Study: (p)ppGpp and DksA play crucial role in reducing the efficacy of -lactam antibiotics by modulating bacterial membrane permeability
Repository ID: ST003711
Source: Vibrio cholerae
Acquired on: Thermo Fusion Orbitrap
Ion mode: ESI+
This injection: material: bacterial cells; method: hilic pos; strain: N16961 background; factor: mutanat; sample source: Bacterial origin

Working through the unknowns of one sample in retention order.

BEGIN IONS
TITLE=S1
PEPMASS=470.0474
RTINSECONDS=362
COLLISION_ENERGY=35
59.053 20
80.017 20
86.089 18
97.029 46 C5H5O2+
112.896 33
121.933 21
136.062 999 C5H6N5+
199.940 25
219.971 22
282.926 19
348.071 164 C10H15N5O7P+
358.709 19
470.050 51 C12H18N5O11P2+ precursor
END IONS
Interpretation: Tentatively CC(=O)OP(=O)(O)OP(=O)(O)OCC1OC(n2cnc3c(N)ncnc32)C(O)C1O or a related isomer (C12H17N5O11P2, [M+H]+). Class: Purine nucleotides. (p = 0.52).
Structure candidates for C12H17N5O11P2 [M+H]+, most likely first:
- CC(=O)OP(=O)(O)OP(=O)(O)OCC1OC(n2cnc3c(N)ncnc32)C(O)C1O (0.13)
- Nc1ncnc2c1ncn2C1OC(COP(=O)(O)OP(=O)(O)CC(=O)O)C(O)C1O (0.08)
- not listed (0.79)

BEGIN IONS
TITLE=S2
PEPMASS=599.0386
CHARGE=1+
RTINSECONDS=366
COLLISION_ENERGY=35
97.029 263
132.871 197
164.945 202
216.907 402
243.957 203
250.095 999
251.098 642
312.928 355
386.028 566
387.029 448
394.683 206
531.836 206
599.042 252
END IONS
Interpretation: Tentatively Adenosine 5'-diphosphoribose, Nc1ncnc2c1ncn2C1OC(COP(=O)(O)OP(=O)(O)OCC2OC(O)C(O)C2O)C(O)C1O or a related isomer (C15H23N5O14P2, [M+K]+). What was isolated is the M+1 isotope of that ion. (p = 0.68)

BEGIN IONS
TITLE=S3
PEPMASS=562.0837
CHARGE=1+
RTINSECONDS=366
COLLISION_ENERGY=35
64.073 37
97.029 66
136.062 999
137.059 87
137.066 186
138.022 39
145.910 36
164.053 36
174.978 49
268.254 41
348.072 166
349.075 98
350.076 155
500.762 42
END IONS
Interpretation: Formula: undetermined. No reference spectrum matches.

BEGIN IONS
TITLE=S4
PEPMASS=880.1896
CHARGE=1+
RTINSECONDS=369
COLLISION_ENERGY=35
84.045 120 C4H6NO+
102.055 144 C4H8NO2+
116.071 137 C5H10NO2+
126.055 177 C6H8NO2+
130.050 171 C5H8NO3+
138.056 999
144.066 283 C6H10NO3+
148.061 965 C5H10NO4+
168.066 161
186.077 217
291.120 524
301.140 319 C13H21N2O6+
329.136 719
476.190 663
END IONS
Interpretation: Tentatively UDP-N-acetylmuramoyl-alanyl-glutamate, CC(=O)NC1C(OP(=O)(O)OP(=O)(O)OCC2OC(n3ccc(=O)[nH]c3=O)C(O)C2O)OC(CO)C(O)C1OC(C)C(=O)NC(C)C(=O)NC(CCC(=O)O)C(=O)O or a related isomer (C28H43N5O23P2, [M+H]+). Class: Saccharolipids. (p = 0.53).
Structure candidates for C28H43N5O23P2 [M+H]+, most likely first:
- UDP-N-acetylmuramoyl-alanyl-glutamate, CC(=O)NC1C(OP(=O)(O)OP(=O)(O)OCC2OC(n3ccc(=O)[nH]c3=O)C(O)C2O)OC(CO)C(O)C1OC(C)C(=O)NC(C)C(=O)NC(CCC(=O)O)C(=O)O (0.53)
- not listed (0.47)

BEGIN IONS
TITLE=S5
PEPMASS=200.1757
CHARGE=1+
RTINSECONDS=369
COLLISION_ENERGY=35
58.066 999 C3H8N+
60.067 76
81.070 123 C6H9+
84.081 773 C5H10N+
98.976 185
116.986 97
123.117 281 C9H15+ loss of CH7N3O
127.087 379 C6H11N2O+ loss of C4H11N
200.177 636 C10H22N3O+ precursor
END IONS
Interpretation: C10H22N3O+; most likely C10H21N3O as [M+H]+. No structure assigned. (p = 0.84).
Structure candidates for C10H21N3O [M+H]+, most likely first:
- (2,2,6,6-tetramethylpiperidin-4-yl)urea, CC1(C)CC(NC(N)=O)CC(C)(C)N1 (0.36)
- not listed (0.64)

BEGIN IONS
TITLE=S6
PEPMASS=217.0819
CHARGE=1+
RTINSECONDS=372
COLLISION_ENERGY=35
60.045 143 C2H6NO+
60.056 94
70.066 999 C4H8N+
71.050 135 C4H7O+
84.045 247 C4H6NO+
106.050 174 C3H8NO3+
112.087 102
115.087 139 C5H11N2O+
116.071 247 C5H10NO2+
157.098 146
158.082 434 C7H12NO3+ loss of CHNO2
158.093 98
175.119 102
200.104 140
END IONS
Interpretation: C8H13N2O5+; most likely C8H12N2O5 as [M+H]+. No structure assigned. Class: Carboxylic acids and derivatives. (p = 0.84).
Structure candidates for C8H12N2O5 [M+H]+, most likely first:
- O=C1CCC(C(=O)NC(CO)C(=O)O)N1 (0.34)
- not listed (0.66)

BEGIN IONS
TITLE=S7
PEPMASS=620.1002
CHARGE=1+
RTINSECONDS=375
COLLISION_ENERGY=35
58.942 50
136.062 999 C5H6N5+
348.072 171
386.029 77
428.039 615
END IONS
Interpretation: Likely ADP-glycero-manno-heptose, Nc1ncnc2c1ncn2C1OC(COP(=O)(O)OP(=O)(O)OC2OC(C(O)CO)C(O)C(O)C2O)C(O)C1O or a close isomer (C17H27N5O16P2, [M+H]+). Class: Purine nucleotides. (p = 0.79).
Structure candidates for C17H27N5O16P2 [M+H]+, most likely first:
- ADP-glycero-manno-heptose, Nc1ncnc2c1ncn2C1OC(COP(=O)(O)OP(=O)(O)OC2OC(C(O)CO)C(O)C(O)C2O)C(O)C1O (0.79)
- not listed (0.21)

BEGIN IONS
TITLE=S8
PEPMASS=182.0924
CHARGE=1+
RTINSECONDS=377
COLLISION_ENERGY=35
89.096 131
95.061 557 C5H7N2+ loss of C3H5NO2
98.976 171
109.077 999 C6H9N2+ loss of C2H3NO2
136.087 470 C7H10N3+ loss of CH2O2
142.115 129
149.970 138
149.978 156
149.994 151
150.011 124
182.093 414 C8H12N3O2+ precursor
END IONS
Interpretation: C8H12N3O2+; most likely C8H11N3O2 as [M+H]+. No structure assigned. Class: Carboxylic acids and derivatives. A better scan would help confirm this. (p = 0.93).
Structure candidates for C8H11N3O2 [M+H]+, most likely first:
- CC1NC(C(=O)O)Cc2[nH]cnc21 (0.32)
- CC1(C(=O)O)Cc2nc[nH]c2CN1 (0.09)
- CC1(C(=O)O)NCCc2[nH]cnc21 (0.03)
- Cn1cnc2c1CC(C(=O)O)NC2 (0.03)
- not listed (0.53)

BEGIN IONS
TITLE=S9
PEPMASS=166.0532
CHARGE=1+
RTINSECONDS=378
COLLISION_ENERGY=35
56.050 566 C3H6N+
62.901 68
74.024 999 C2H4NO2+ loss of C3H8OS
75.027 138
102.055 107 C4H8NO2+ from *CCC(N)C(=O)O
120.081 303
149.027 118 C5H9O3S+ loss of NH3
END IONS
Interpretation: [M+H]+ of C5H11NO3S, probably Methionine sulfoxide, C[S+]([O-])CCC(N)C(=O)O. Class: Carboxylic acids and derivatives. (p = 0.87).
Structure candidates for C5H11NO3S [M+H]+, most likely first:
- Methionine sulfoxide, C[S+]([O-])CCC(N)C(=O)O (0.87)
- not listed (0.13)

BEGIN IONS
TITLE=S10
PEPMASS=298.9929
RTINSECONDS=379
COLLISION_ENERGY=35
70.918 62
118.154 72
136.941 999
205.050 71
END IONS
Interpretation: Ion formula C6H13KO9P+; adduct and structure open. Another ion of the same compound would help confirm this. Much of the strong signal is not assigned to this ion.

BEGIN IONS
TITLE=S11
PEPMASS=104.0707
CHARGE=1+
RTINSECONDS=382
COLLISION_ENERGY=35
62.060 306 C2H8NO+ loss of C2H2O
69.034 451 C4H5O+ loss of H2O + NH3
82.053 307
82.063 269
87.044 999 C4H7O2+ loss of NH3
END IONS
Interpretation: C4H10NO2+; most likely C4H9NO2 as [M+H]+. No structure assigned. (p = 0.83).
Structure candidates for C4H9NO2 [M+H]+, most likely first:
- gamma-Aminobutyric acid, NCCCC(=O)O (0.48)
- not listed (0.52)

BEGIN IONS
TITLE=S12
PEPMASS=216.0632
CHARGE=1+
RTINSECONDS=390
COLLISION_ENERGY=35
58.065 27
72.045 69 C3H6NO+
84.081 67 C5H10N+
91.044 19
100.076 999 C5H10NO+
154.849 19
160.851 18
163.140 18
END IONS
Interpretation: C5H15NO6P+; most likely C5H14NO6P as [M+H]+. No structure assigned. (p = 0.85) The spectrum may be mixed.
Structure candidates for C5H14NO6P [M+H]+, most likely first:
- CC(NCCOP(=O)(O)O)C(O)O (0.39)
- glycerol-3-phosphoethanolamine, NCCOP(=O)(O)OCC(O)CO (0.19)
- glycerylphosphorylethanolamine, O=P(O)(O)N(CCO)CC(O)CO (0.03)
- not listed (0.39)

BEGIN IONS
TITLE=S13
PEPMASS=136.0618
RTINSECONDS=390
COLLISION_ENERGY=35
52.197 67
62.168 67
79.456 65
119.036 257 C5H3N4+ loss of NH3
136.062 999 C5H6N5+ precursor
END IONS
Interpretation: Ion formula C5H6N5+; adduct and structure open. A better scan would help confirm this. (p = 0.98)

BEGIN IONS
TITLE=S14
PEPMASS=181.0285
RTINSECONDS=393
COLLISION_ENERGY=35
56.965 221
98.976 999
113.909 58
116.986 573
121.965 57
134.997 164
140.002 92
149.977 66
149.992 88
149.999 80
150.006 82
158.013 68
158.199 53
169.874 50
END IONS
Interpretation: Reads as inorganic or metal-containing ion. (p = 0.80)

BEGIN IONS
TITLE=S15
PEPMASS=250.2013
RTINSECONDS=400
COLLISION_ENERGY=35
57.034 999 C3H5O+
59.050 417 C3H7O+
59.928 78
99.081 101 C6H11O+
99.877 60
102.107 71
115.076 120 C6H11O2+
157.123 134 C9H17O2+ loss of C3H11NO2
170.869 77
176.876 156
212.247 68
227.739 63
232.823 62
END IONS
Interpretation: Ion formula probably C12H28NO4+. (p = 0.67).
Structure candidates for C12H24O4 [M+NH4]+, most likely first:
- C=CCOCC(C)OCC(C)OCC(C)O (0.31)
- 2-[2-(2-prop-2-enoxypropoxy)propoxy]propan-1-ol, C=CCOC(C)COC(C)COC(C)CO (0.05)
- not listed (0.64)

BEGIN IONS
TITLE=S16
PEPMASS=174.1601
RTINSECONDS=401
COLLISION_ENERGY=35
58.065 104 C3H8N+
62.047 36
62.050 30
70.065 44 C4H8N+
72.045 47 C3H6NO+
100.076 999 C5H10NO+ loss of C3H10N2
128.944 34
156.150 60 C8H18N3+ loss of H2O
157.134 70 C8H17N2O+ loss of NH3
174.161 159 C8H20N3O+ precursor
END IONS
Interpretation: Tentatively N-[3-(3-aminopropylamino)propyl]acetamide, CC(=O)NCCCNCCCN or a related isomer (C8H19N3O, [M+H]+). Class: Carboxylic acids and derivatives. (p = 0.52) The spectrum may be mixed.
Structure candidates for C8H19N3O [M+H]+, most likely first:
- N-[3-(3-aminopropylamino)propyl]acetamide, CC(=O)NCCCNCCCN (0.38)
- not listed (0.62)

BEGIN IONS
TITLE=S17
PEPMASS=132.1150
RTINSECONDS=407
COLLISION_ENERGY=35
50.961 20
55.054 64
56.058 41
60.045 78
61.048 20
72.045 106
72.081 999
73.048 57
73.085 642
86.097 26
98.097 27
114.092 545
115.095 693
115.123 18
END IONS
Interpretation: Formula: undetermined. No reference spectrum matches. The spectrum may be mixed.

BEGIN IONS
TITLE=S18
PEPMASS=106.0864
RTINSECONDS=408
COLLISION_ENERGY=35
55.012 467
70.065 705 C4H8N+ loss of 2 H2O
88.076 999 C4H10NO+ loss of H2O
90.889 497
106.087 937 C4H12NO2+ precursor
END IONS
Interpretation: C4H12NO2+; most likely C4H11NO2 as [M+H]+. No structure assigned. (p = 0.86).
Structure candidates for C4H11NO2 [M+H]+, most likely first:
- Diethanolamine, OCCNCCO (0.49)
- not listed (0.51)

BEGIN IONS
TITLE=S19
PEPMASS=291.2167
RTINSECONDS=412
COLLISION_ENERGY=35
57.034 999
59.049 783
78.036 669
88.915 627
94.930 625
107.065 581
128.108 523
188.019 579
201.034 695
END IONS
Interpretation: Ion formula probably C15H31O5+. Much of the strong signal is not assigned to this ion.

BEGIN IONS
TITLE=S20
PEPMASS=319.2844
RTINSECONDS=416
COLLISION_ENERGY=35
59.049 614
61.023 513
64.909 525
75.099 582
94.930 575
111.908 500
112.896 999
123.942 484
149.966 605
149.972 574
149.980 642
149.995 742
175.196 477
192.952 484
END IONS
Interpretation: Ion formula probably C18H39O4+. A better scan would help confirm this. Much of the strong signal is not assigned to this ion.

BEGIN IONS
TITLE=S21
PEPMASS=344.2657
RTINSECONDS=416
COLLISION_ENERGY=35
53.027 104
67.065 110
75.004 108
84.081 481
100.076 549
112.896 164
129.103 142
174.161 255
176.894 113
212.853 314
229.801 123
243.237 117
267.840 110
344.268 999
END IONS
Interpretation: Formula: undetermined. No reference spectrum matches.

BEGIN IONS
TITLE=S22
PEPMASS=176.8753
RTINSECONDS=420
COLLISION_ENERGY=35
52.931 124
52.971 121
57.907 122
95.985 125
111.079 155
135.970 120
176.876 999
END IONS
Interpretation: Reads as inorganic or metal-containing ion. (p = 0.65)

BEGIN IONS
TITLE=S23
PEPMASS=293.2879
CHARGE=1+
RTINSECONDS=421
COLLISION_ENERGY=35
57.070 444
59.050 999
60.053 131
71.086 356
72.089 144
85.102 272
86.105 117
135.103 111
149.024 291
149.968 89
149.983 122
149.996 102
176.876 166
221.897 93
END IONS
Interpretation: C16H38NO3+; most likely C16H34O3 as [M+NH4]+. No structure assigned. What was isolated is the M+1 isotope of that ion. (p = 0.89)

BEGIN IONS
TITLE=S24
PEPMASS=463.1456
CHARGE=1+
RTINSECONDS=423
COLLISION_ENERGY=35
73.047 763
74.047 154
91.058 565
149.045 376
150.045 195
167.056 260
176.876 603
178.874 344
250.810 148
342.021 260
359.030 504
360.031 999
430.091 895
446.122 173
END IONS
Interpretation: Reads as siloxane background ion. (p = 0.95)

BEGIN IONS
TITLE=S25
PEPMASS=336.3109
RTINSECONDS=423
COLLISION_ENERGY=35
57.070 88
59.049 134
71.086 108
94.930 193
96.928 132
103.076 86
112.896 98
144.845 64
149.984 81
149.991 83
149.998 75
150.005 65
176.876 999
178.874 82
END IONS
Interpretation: Ion formula probably C18H42NO4+. Another ion of the same compound would help confirm this. Much of the strong signal is not assigned to this ion.

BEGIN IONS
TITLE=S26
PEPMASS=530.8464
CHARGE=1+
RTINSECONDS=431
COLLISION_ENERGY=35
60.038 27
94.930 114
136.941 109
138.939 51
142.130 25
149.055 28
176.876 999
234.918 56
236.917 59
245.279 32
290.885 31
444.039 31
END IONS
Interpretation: Reads as inorganic or metal-containing ion. (p = 0.80) The spectrum may be mixed.

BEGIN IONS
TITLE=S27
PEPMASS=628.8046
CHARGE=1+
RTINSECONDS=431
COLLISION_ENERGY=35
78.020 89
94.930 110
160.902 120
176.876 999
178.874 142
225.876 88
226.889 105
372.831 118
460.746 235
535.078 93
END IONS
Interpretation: Reads as inorganic or metal-containing ion. (p = 0.65)

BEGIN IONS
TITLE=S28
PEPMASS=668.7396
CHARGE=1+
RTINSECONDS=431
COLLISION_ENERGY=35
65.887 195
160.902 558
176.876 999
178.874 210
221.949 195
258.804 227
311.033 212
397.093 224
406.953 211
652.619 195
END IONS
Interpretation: Reads as inorganic or metal-containing ion. (p = 0.65)

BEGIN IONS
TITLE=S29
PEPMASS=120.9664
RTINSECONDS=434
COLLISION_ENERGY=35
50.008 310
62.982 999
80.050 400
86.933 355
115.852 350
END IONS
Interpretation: Reads as inorganic or metal-containing ion. (p = 0.65)
